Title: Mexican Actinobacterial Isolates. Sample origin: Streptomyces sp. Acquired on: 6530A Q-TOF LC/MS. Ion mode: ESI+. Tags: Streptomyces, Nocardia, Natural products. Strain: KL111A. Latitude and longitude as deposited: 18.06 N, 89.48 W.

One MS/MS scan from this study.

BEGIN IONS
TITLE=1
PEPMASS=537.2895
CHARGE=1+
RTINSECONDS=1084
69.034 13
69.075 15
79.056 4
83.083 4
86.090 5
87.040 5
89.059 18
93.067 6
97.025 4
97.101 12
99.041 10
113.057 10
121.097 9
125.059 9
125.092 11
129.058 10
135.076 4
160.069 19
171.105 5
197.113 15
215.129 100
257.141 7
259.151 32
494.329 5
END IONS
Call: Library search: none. Formula: undetermined. By mass alone: 97.101 C7H13+, 89.059 C4H9O2+. Often a marker: 89.059 (polyethylene glycol unit); isomers are possible.
